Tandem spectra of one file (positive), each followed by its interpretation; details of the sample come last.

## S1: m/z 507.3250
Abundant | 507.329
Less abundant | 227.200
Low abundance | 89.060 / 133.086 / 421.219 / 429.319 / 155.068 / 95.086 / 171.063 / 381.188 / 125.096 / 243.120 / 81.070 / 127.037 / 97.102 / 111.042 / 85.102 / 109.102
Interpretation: Small ions: 133.086 C6H13O3+, 95.086 C7H11+, 89.060 C4H9O2+. Elutes at 5.4 min.

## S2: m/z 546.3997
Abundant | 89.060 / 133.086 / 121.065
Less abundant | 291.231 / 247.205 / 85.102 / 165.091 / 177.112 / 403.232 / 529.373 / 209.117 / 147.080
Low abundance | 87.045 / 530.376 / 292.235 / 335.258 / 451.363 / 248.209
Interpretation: [M+NH4]+ of C29H52O8; a weak lead is CCCCCCCCCc1ccc(OCCOCCOCCOCCOCCOCCOCCO)cc1 or something close to it. Class: Benzene and substituted derivatives. Estimated probability 0.52. Elutes at 5.4 min.
Possible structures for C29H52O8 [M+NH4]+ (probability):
- CCCCCCCCCc1ccc(OCCOCCOCCOCCOCCOCCOCCO)cc1, p=22%
- CCCCCCC(C)(C)c1ccc(OCCOCCOCCOCCOCCOCCOCCO)cc1, p=18%
- not listed, p=60%
Annotated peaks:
- 529.373 = C29H53O8+ (loss of NH3)
- 451.363 = C24H51O7+ (loss of C5H5NO)
- 403.232 = C20H35O8+ (loss of C9H21N)
- 291.231 = C19H31O2+
- 247.205 = C17H27O+
- 209.117 = C12H17O3+
- 165.091 = C10H13O2+
- 147.080 = C10H11O+
- 121.065 = C8H9O+
- 87.045 = C4H7O2+
- 85.102 = C6H13+

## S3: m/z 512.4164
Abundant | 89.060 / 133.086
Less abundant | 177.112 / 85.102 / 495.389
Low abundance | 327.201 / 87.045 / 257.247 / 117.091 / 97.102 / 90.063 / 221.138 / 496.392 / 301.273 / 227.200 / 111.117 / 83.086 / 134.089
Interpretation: [M+NH4]+ of C26H54O8; a weak lead is Dodecylheptaglycol, CCCCCCCCCCCCOCCOCCOCCOCCOCCOCCOCCO or something close to it. Class: Organooxygen compounds. Estimated probability 0.70. Elutes at 5.4 min.
Possible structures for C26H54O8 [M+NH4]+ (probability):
- Dodecylheptaglycol, CCCCCCCCCCCCOCCOCCOCCOCCOCCOCCOCCO, p=70%
- not listed, p=30%
Annotated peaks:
- 495.389 = C26H55O8+ (loss of NH3)
- 327.201 = C14H31O8+ (loss of C12H27N)
- 257.247 = C16H33O2+
- 221.138 = C10H21O5+
- 177.112 = C8H17O4+
- 133.086 = C6H13O3+
- 117.091 = C6H13O2+
- 97.102 = C7H13+
- 89.060 = C4H9O2+
- 87.045 = C4H7O2+
- 85.102 = C6H13+

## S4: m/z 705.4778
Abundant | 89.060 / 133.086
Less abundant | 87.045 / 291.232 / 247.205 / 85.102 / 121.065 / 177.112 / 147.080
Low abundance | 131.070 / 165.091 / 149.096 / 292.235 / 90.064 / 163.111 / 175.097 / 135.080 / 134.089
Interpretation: [M+H]+ of C37H68O12; a weak lead is CCCCCCCCCc1ccc(OCCOCCOCCOCCOCCOCCOCCOCCOCCOCCOCCO)cc1 or something close to it. Class: Phenol ethers. Estimated probability 0.52. Elutes at 5.4 min.
Possible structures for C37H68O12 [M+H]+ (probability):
- CCCCCCCCCc1ccc(OCCOCCOCCOCCOCCOCCOCCOCCOCCOCCOCCO)cc1, p=38%
- CCCCCCC(C)(C)c1ccc(OCCOCCOCCOCCOCCOCCOCCOCCOCCOCCOCCO)cc1, p=4%
- CCC(C)CCC(CC)c1ccc(OCCOCCOCCOCCOCCOCCOCCOCCOCCOCCOCCO)cc1, p=3%
- not listed, p=55%
Annotated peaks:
- 291.232 = C19H31O2+
- 247.205 = C17H27O+
- 177.112 = C8H17O4+
- 175.097 = C8H15O4+
- 165.091 = C10H13O2+
- 163.111 = C11H15O+
- 149.096 = C10H13O+
- 147.080 = C10H11O+
- 135.080 = C9H11O+
- 133.086 = C6H13O3+
- 131.070 = C6H11O3+
- 121.065 = C8H9O+
- 89.060 = C4H9O2+
- 87.045 = C4H7O2+
- 85.102 = C6H13+

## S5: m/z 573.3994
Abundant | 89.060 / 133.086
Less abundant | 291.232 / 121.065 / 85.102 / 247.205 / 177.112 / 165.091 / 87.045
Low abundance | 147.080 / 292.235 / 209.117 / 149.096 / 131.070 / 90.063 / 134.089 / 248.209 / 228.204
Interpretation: [M+H]+ of C31H56O9; a weak lead is CCCCCCCCCc1ccc(OCCOCCOCCOCCOCCOCCOCCOCCO)cc1 or something close to it. Class: Phenol ethers. Estimated probability 0.52. Elutes at 5.4 min.
Possible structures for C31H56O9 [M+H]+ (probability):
- CCCCCCCCCc1ccc(OCCOCCOCCOCCOCCOCCOCCOCCO)cc1, p=25%
- CCCCCCC(C)(C)c1ccc(OCCOCCOCCOCCOCCOCCOCCOCCO)cc1, p=6%
- CCC(C)CCC(CC)c1ccc(OCCOCCOCCOCCOCCOCCOCCOCCO)cc1, p=3%
- not listed, p=66%
Annotated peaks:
- 291.232 = C19H31O2+
- 247.205 = C17H27O+
- 209.117 = C12H17O3+
- 165.091 = C10H13O2+
- 149.096 = C10H13O+
- 147.080 = C10H11O+
- 131.070 = C6H11O3+
- 121.065 = C8H9O+
- 87.045 = C4H7O2+
- 85.102 = C6H13+

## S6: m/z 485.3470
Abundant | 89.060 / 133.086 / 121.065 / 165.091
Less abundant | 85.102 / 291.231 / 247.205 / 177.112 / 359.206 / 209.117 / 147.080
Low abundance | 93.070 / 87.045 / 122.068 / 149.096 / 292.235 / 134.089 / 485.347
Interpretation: [M+H]+ of C27H48O7; a weak lead is CCCCCCCCCc1ccc(OCCOCCOCCOCCOCCOCCO)cc1 or something close to it. Class: Benzene and substituted derivatives. Estimated probability 0.51. Elutes at 5.5 min.
Possible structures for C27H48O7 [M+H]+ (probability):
- CCCCCCCCCc1ccc(OCCOCCOCCOCCOCCOCCO)cc1, p=12%
- CCCCCCC(C)(C)c1ccc(OCCOCCOCCOCCOCCOCCO)cc1, p=12%
- not listed, p=76%
Annotated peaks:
- 485.347 = precursor
- 359.206 = C18H31O7+ (loss of C9H18)
- 291.231 = C19H31O2+ (loss of C8H18O5)
- 247.205 = C17H27O+
- 209.117 = C12H17O3+
- 165.091 = C10H13O2+
- 149.096 = C10H13O+
- 147.080 = C10H11O+
- 121.065 = C8H9O+
- 93.070 = C7H9+
- 87.045 = C4H7O2+
- 85.102 = C6H13+

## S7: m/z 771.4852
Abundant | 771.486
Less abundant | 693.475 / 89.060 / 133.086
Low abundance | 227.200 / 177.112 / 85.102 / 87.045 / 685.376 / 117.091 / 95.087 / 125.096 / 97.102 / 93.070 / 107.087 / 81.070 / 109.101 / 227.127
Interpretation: Likely formula C39H72O13 ([M+Na]+, ion C39H72NaO13+). This ion alone may not settle the call. Estimated probability 0.79. Elutes at 5.5 min.
Annotated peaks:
- 771.486 = precursor
- 685.376 = C33H58NaO13+ (loss of C6H14)
- 227.200 = C14H27O2+
- 227.127 = C12H19O4+
- 177.112 = C8H17O4+
- 133.086 = C6H13O3+
- 125.096 = C8H13O+
- 117.091 = C6H13O2+
- 109.101 = C8H13+
- 97.102 = C7H13+
- 93.070 = C7H9+
- 89.060 = C4H9O2+
- 87.045 = C4H7O2+
- 85.102 = C6H13+
- 81.070 = C6H9+

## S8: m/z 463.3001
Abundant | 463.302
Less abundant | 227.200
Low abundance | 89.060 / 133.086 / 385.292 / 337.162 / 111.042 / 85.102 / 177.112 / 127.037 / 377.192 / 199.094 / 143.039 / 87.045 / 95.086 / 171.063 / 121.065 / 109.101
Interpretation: Likely formula C25H44O6 ([M+Na]+, ion C25H44NaO6+). This ion alone may not settle the call. Estimated probability 0.77. Elutes at 5.5 min.
Annotated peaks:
- 463.302 = precursor
- 337.162 = C16H26NaO6+ (loss of C9H18)
- 227.200 = C14H27O2+
- 199.094 = C8H16NaO4+
- 171.063 = C6H12NaO4+
- 127.037 = C4H8NaO3+
- 121.065 = C8H9O+
- 111.042 = C4H8NaO2+
- 95.086 = C7H11+
- 87.045 = C4H7O2+
- 85.102 = C6H13+

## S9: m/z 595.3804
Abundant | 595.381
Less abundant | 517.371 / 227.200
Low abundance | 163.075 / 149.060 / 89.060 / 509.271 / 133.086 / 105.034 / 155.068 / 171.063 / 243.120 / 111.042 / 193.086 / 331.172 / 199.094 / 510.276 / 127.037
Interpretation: Ion formula probably C31H56NaO9+. This scan alone may not settle the call. Estimated probability 0.68. Elutes at 5.4 min.
Possible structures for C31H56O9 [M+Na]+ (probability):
- CCCCCCC(C)(C)c1ccc(OCCOCCOCCOCCOCCOCCOCCOCCO)cc1, p=12%
- not listed, p=88%
Annotated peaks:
- 595.381 = precursor
- 509.271 = C25H42NaO9+ (loss of C6H14)
- 331.172 = C14H28NaO7+
- 243.120 = C10H20NaO5+
- 227.200 = C14H27O2+
- 199.094 = C8H16NaO4+
- 193.086 = C11H13O3+
- 171.063 = C6H12NaO4+
- 163.075 = C10H11O2+
- 155.068 = C6H12NaO3+
- 149.060 = C9H9O2+
- 111.042 = C4H8NaO2+
- 105.034 = C7H5O+

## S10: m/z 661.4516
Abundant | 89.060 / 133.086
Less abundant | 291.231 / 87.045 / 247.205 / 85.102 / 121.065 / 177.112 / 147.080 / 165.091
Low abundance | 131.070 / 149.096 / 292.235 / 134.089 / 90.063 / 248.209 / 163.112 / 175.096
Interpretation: [M+H]+ of C35H64O11; a weak lead is CCCCCCCCCc1ccc(OCCOCCOCCOCCOCCOCCOCCOCCOCCOCCO)cc1 or something close to it. Class: Phenol ethers. Estimated probability 0.52. Elutes at 5.4 min.
Possible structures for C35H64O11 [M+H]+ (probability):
- CCCCCCCCCc1ccc(OCCOCCOCCOCCOCCOCCOCCOCCOCCOCCO)cc1, p=28%
- CC(C)C(C)CC(C)(C)c1ccc(OCCOCCOCCOCCOCCOCCOCCOCCOCCOCCO)cc1, p=7%
- CCCCCCC(C)(C)c1ccc(OCCOCCOCCOCCOCCOCCOCCOCCOCCOCCO)cc1, p=3%
- CCC(C)CCC(CC)c1ccc(OCCOCCOCCOCCOCCOCCOCCOCCOCCOCCO)cc1, p=3%
- CC(C)CCCCCCc1ccc(OCCOCCOCCOCCOCCOCCOCCOCCOCCOCCO)cc1, p=3%
- not listed, p=56%
Annotated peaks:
- 291.231 = C19H31O2+
- 247.205 = C17H27O+
- 177.112 = C8H17O4+
- 165.091 = C10H13O2+
- 149.096 = C10H13O+
- 147.080 = C10H11O+
- 133.086 = C6H13O3+
- 131.070 = C6H11O3+
- 121.065 = C8H9O+
- 89.060 = C4H9O2+
- 87.045 = C4H7O2+
- 85.102 = C6H13+

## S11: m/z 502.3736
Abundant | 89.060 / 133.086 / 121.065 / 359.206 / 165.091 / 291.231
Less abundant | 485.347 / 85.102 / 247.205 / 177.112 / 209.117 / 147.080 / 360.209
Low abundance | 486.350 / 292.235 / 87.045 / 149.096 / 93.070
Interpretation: [M+NH4]+ of C27H48O7; a weak lead is CCCCCCCCCc1ccc(OCCOCCOCCOCCOCCOCCO)cc1 or something close to it. Class: Benzene and substituted derivatives. Estimated probability 0.51. Elutes at 5.5 min.
Possible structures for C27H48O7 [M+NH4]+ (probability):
- CCCCCCC(C)(C)c1ccc(OCCOCCOCCOCCOCCOCCO)cc1, p=21%
- CCCCCCCCCc1ccc(OCCOCCOCCOCCOCCOCCO)cc1, p=14%
- not listed, p=65%
Annotated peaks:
- 485.347 = C27H49O7+ (loss of NH3)
- 359.206 = C18H31O7+ (loss of C9H21N)
- 247.205 = C17H27O+
- 209.117 = C12H17O3+
- 165.091 = C10H13O2+
- 149.096 = C10H13O+
- 147.080 = C10H11O+
- 121.065 = C8H9O+
- 93.070 = C7H9+
- 87.045 = C4H7O2+
- 85.102 = C6H13+

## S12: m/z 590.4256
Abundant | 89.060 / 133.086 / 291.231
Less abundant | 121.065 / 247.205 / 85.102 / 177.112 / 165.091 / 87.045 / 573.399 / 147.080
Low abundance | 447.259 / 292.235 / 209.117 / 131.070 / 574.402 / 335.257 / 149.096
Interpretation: [M+NH4]+ of C31H56O9; a weak lead is CCCCCCCCCc1ccc(OCCOCCOCCOCCOCCOCCOCCOCCO)cc1 or something close to it. Class: Phenol ethers. Estimated probability 0.52. Elutes at 5.4 min.
Possible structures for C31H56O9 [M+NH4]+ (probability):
- CCCCCCCCCc1ccc(OCCOCCOCCOCCOCCOCCOCCOCCO)cc1, p=30%
- CCCCCCC(C)(C)c1ccc(OCCOCCOCCOCCOCCOCCOCCOCCO)cc1, p=20%
- not listed, p=50%
Annotated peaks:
- 573.399 = C31H57O9+ (loss of NH3)
- 447.259 = C22H39O9+ (loss of C9H21N)
- 291.231 = C19H31O2+
- 247.205 = C17H27O+
- 209.117 = C12H17O3+
- 165.091 = C10H13O2+
- 149.096 = C10H13O+
- 147.080 = C10H11O+
- 131.070 = C6H11O3+
- 121.065 = C8H9O+
- 87.045 = C4H7O2+
- 85.102 = C6H13+

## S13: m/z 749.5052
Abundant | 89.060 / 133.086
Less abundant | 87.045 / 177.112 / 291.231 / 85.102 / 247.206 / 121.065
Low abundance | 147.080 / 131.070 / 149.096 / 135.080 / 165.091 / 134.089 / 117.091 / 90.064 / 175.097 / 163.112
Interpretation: [M+H]+ of C39H72O13; a weak lead is CCCCCCCCCc1ccc(OCCOCCOCCOCCOCCOCCOCCOCCOCCOCCOCCOCCO)cc1 or something close to it. Estimated probability 0.52. Elutes at 5.4 min.
Possible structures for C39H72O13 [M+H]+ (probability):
- CCCCCCCCCc1ccc(OCCOCCOCCOCCOCCOCCOCCOCCOCCOCCOCCOCCO)cc1, p=38%
- not listed, p=62%
Annotated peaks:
- 291.231 = C19H31O2+
- 247.206 = C17H27O+
- 177.112 = C8H17O4+
- 175.097 = C8H15O4+
- 165.091 = C10H13O2+
- 149.096 = C10H13O+
- 147.080 = C10H11O+
- 135.080 = C9H11O+
- 133.086 = C6H13O3+
- 131.070 = C6H11O3+
- 121.065 = C8H9O+
- 117.091 = C6H13O2+
- 89.060 = C4H9O2+
- 87.045 = C4H7O2+
- 85.102 = C6H13+

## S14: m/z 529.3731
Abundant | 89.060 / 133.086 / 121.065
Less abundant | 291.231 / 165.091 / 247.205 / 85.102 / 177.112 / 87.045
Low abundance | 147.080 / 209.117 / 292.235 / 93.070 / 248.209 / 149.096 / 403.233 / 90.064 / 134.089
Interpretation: Likely formula C29H52O8 ([M+H]+, ion C29H53O8+). Estimated probability 0.99. Elutes at 5.4 min.
Possible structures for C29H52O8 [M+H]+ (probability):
- CCCCCCCCCc1ccc(OCCOCCOCCOCCOCCOCCOCCO)cc1, p=22%
- CCCCCCC(C)(C)c1ccc(OCCOCCOCCOCCOCCOCCOCCO)cc1, p=15%
- not listed, p=63%
Annotated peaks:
- 403.233 = C20H35O8+ (loss of C9H18)
- 291.231 = C19H31O2+
- 247.205 = C17H27O+
- 209.117 = C12H17O3+
- 165.091 = C10H13O2+
- 149.096 = C10H13O+
- 147.080 = C10H11O+
- 121.065 = C8H9O+
- 93.070 = C7H9+
- 87.045 = C4H7O2+
- 85.102 = C6H13+

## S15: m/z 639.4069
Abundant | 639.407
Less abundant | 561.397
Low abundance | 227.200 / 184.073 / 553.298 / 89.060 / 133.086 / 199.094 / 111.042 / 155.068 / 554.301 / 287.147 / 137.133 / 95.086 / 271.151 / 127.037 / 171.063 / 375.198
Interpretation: Small ions: 137.133 C10H17+, 95.086 C7H11+, 89.060 C4H9O2+. Formula candidates: C33H60NaO10+, score 0.26. Elutes at 5.4 min.

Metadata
Listed for the study as a whole: Homo sapiens, environmental samples
Mass spectrometer: Orbitrap (Q-Exactive)
Study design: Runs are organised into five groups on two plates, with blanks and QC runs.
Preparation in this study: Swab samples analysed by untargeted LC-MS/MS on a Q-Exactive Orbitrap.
This injection: material: swab
